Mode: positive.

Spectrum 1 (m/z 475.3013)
475.302  10000 [C26H44NaO6+ (precursor)], 457.293  457 [C26H42NaO5+ loss of H2O], 315.900  253, 280.164  2837, 263.161  1260 [C14H24NaO3+], 262.154  276, 221.152  433, 208.143  386, 207.136  1232 [C11H20NaO2+], 189.125  249 [C11H18NaO+], 179.068  4788 [C8H12NaO3+], 163.073  356 [C8H12NaO2+], 149.095  271 [C10H13O+], 147.117  291 [C11H15+], 135.116  300 [C10H15+], 121.101  235 [C9H13+], 107.086  235 [C8H11+]
Result: Tentative composition C26H44NaO6+. Retention time: 383 s.

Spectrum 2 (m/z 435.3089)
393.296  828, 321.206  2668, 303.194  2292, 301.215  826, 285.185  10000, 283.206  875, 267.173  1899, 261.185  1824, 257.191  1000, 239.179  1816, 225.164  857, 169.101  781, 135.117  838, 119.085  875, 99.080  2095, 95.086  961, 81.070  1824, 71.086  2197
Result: Tentative composition C26H43O5+. Retention time: 387 s.

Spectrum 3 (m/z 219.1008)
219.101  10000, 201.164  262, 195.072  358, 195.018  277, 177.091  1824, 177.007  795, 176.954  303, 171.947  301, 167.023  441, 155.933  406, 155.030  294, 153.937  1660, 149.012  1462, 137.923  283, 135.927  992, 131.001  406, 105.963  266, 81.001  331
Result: Ion formula C13H15O3+; adduct and structure open. A better scan would help confirm this. Retention time: 398 s.

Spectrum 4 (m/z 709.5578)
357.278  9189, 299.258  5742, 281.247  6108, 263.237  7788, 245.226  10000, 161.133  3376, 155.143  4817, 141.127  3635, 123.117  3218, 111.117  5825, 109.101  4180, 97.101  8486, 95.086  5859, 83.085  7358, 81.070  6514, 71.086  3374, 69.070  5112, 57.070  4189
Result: Formula candidates: C42H77O8+ (100% of fragment height). Top candidate: [M+H]+ of C42H76O8. Assuming C42H77O8+: fragment formulas: 357.278 C24H37O2+, 299.258 C18H35O3+, 281.247 C18H33O2+, 263.237 C18H31O+, 245.226 C18H29+, 161.133 C12H17+, 155.143 C10H19O+, 141.127 C9H17O+, 123.117 C9H15+, 111.117 C8H15+, 109.101 C8H13+, 97.101 C7H13+, 95.086 C7H11+, 83.085 C6H11+, 81.070 C6H9+, 71.086 C5H11+, 69.070 C5H9+, 57.070 C4H9+. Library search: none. Retention time: 401 s.

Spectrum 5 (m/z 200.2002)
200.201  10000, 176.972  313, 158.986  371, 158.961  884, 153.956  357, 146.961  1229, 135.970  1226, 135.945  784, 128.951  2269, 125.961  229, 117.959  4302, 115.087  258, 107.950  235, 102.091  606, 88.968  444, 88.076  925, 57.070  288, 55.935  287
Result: Ion formula C12H26NO+; adduct and structure open. Retention time: 405 s.

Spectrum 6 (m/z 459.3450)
459.343  2424 [C29H47O4+ (precursor)], 441.338  8501, 423.325  10000 [C29H43O2+ loss of 2 H2O], 405.312  2119, 229.158  2130 [C16H21O+], 215.144  3855 [C15H19O+], 203.143  972 [C14H19O+], 189.163  1909 [C14H21+], 177.164  1050 [C13H21+], 173.132  1158 [C13H17+], 149.133  1219 [C11H17+], 149.096  2260 [C10H13O+], 147.117  2313 [C11H15+], 135.116  972 [C10H15+], 133.101  969 [C10H13+], 121.101  3071 [C9H13+], 109.101  2255 [C8H13+], 95.086  2344 [C7H11+]
Result: Ion C29H47O4+, likely [M+H]+ of C29H46O4; structure open. Retention time: 406 s.

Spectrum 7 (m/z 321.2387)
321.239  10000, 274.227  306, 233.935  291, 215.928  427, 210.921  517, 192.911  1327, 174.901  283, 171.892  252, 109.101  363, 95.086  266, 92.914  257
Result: Ion formula C18H34NaO3+; adduct and structure open. This ion alone may not settle the call. Retention time: 415 s.

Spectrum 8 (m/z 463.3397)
399.190  1531, 349.237  5142 [C21H33O4+ loss of C7H14O], 331.227  5396 [C21H31O3+ loss of C7H16O2], 329.249  966, 313.216  10000, 303.234  1165, 295.206  2898, 289.215  996, 267.210  969, 231.002  3201, 229.159  2629 [C16H21O+], 217.158  1212 [C15H21O+], 215.107  2856 [C14H15O2+], 212.991  2966, 149.096  2898 [C10H13O+], 99.080  1348 [C6H11O+], 95.086  1230 [C7H11+], 71.086  3181 [C5H11+]
Result: Ion formula C28H47O5+; adduct and structure open. Retention time: 415 s.

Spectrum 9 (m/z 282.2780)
282.279  5518 [C18H36NO+ (precursor)], 247.242  5278 [C18H31+ loss of H2O + NH3], 217.049  10000, 199.039  3865, 149.132  4150 [C11H17+ loss of C7H19NO], 135.117  5181 [C10H15+ loss of C8H21NO], 121.101  3972 [C9H13+ loss of C9H23NO], 114.091  3279 [C6H12NO+ loss of C12H24], 111.117  5005 [C8H15+ loss of C10H21NO], 109.101  4026 [C8H13+ loss of C10H23NO], 100.076  3540 [C5H10NO+ loss of C13H26], 97.101  9883 [C7H13+ loss of C11H23NO], 95.085  5889 [C7H11+ loss of C11H25NO], 83.085  8945 [C6H11+ loss of C12H25NO], 81.070  4795 [C6H9+], 71.086  3779 [C5H11+], 69.070  7471 [C5H9+], 57.070  5195 [C4H9+]
Result: Ion formula C18H36NO+; adduct and structure open. Retention time: 419 s.

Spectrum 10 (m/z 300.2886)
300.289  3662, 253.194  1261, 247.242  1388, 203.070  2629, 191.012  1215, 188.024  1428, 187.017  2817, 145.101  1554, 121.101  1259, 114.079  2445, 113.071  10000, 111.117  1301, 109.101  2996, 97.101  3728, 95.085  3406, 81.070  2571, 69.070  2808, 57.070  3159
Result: Ion formula C18H38NO2+; adduct and structure open. Retention time: 420 s.

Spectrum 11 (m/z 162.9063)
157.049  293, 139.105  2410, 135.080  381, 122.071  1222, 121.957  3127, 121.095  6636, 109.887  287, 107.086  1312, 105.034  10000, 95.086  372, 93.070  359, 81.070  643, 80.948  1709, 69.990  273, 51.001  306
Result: No confident formula. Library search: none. Retention time: 449 s.

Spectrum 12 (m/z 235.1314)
217.194  4415, 194.979  3517, 179.106  10000 [C11H15O2+ loss of C3H4O], 121.094  5651, 109.101  4077 [C8H13+ loss of C6H6O3], 95.086  2747 [C7H11+ loss of C7H8O3], 75.060  2497, 57.070  3833 [C4H9+ loss of C10H10O3]
Result: Tentative composition C14H19O3+. Possibly formed in the source. Retention time: 453 s.

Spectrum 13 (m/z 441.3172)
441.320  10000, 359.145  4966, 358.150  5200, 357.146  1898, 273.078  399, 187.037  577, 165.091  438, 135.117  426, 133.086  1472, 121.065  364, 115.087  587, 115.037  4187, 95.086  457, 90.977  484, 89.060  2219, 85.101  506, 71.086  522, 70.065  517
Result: Low-mass fragments fit 135.117 C10H15+, 133.086 C6H13O3+, 115.087 C5H11N2O+, 95.086 C7H11+, 89.060 C4H9O2+, 85.101 C6H13+, 71.086 C5H11+, 70.065 C4H8N+. Possible markers: 133.086 (polyethylene glycol unit), 89.060 (polyethylene glycol unit). No confident formula. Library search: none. Retention time: 471 s.

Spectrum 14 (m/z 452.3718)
399.325  10000 [C27H43O2+ loss of 2 H2O + NH3], 398.314  464, 355.214  402, 343.221  3506, 289.216  441, 263.201  802 [C17H27O2+ loss of C10H23NO2], 257.226  423, 243.212  518, 237.185  992 [C15H25O2+], 229.195  881 [C17H25+], 215.180  1177 [C16H23+], 203.180  367, 175.147  413 [C13H19+], 161.132  419 [C12H17+], 149.132  794 [C11H17+], 135.117  743 [C10H15+], 95.085  419 [C7H11+], 81.070  721 [C6H9+]
Result: Ion C27H50NO4+, likely [M+NH4]+ of C27H46O4; structure open. Retention time: 473 s.
Possible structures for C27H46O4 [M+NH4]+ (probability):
  3beta,7beta-Dihydroxy-5beta-cholestan-26-oic acid, CC(CCCC(C)C1CCC2C3C(O)CC4CC(O)CCC4(C)C3CCC12C)C(=O)O, p=29%
  3beta,12alpha-Dihydroxy-5beta-cholestan-26-oic acid, CC(CCCC(C)C1CCC2C3CCC4CC(O)CCC4(C)C3CC(O)C12C)C(=O)O, p=10%
  other, p=61%

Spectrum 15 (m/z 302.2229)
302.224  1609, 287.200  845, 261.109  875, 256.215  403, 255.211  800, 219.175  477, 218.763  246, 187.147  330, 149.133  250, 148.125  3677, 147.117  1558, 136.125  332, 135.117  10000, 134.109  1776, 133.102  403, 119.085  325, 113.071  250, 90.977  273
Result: Low-mass fragments fit 147.117 C11H15+, 135.117 C10H15+. Formula candidates: C16H33NO2P+ (72% of fragment height). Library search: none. Retention time: 499 s.

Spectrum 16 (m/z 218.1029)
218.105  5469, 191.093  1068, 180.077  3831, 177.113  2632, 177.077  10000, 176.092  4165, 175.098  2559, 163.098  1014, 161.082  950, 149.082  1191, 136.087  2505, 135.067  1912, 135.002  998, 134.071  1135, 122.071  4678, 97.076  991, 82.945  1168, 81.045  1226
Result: Losses from the precursor: HCN to 191.093, HNCO to 175.098. Low-mass fragments fit 161.082 C8H9N4+, 149.082 C7H9N4+, 136.087 C7H10N3+, 135.067 C6H7N4+, 134.071 C7H8N3+, 122.071 C6H8N3+, 97.076 C5H9N2+, 81.045 C4H5N2+. No confident formula. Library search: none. Retention time: 570 s.

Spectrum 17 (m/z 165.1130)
165.113  5566 [C8H13N4+ (precursor)], 148.087  976 [C8H10N3+ loss of NH3], 142.967  10000, 137.082  486 [C6H9N4+ loss of C2H4], 124.087  8545 [C6H10N3+ loss of C2H3N], 124.051  2239, 123.092  518 [C7H11N2+ loss of CH2N2], 123.079  672, 123.075  586, 123.066  2043 [C5H7N4+ loss of C3H6], 122.071  2878 [C6H8N3+ loss of C2H5N], 110.071  521 [C5H8N3+ loss of C3H5N], 107.060  473 [C6H7N2+ loss of C2H6N2], 83.060  1703 [C4H7N2+ loss of C4H6N2], 83.024  3606, 82.040  547 [C3H4N3+ loss of C5H9N], 81.045  1373 [C4H5N2+ loss of C4H8N2], 54.034  949 [C3H4N+ loss of C5H9N3]
Result: Tentative composition C8H13N4+. Retention time: 588 s.

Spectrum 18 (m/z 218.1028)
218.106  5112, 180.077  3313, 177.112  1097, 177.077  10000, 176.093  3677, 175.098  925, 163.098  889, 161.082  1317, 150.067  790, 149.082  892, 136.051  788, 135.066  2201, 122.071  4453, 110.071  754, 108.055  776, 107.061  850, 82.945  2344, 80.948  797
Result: Losses from the precursor: C2H2O to 176.093. Formula candidates: C10H12N5O+ (75% of fragment height). Assuming C10H12N5O+: main product ions: 177.077 C8H9N4O+, 176.093 C8H10N5+, 175.098 C9H11N4+, 163.098 C8H11N4+, 161.082 C8H9N4+, 150.067 C7H8N3O+, 149.082 C7H9N4+, 136.051 C6H6N3O+, 135.066 C6H7N4+, 122.071 C6H8N3+, 110.071 C5H8N3+, 108.055 C5H6N3+, 107.061 C6H7N2+. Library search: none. Retention time: 637 s.

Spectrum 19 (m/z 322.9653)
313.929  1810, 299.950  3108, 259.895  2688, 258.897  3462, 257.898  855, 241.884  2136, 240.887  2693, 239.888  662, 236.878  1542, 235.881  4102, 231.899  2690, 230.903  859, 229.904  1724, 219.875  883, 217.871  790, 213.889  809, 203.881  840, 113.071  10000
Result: Likely inorganic or metal-containing ion. Retention time: 740 s.

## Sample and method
Source: Mandrillus sphinx
MS platform: Q Exactive
Study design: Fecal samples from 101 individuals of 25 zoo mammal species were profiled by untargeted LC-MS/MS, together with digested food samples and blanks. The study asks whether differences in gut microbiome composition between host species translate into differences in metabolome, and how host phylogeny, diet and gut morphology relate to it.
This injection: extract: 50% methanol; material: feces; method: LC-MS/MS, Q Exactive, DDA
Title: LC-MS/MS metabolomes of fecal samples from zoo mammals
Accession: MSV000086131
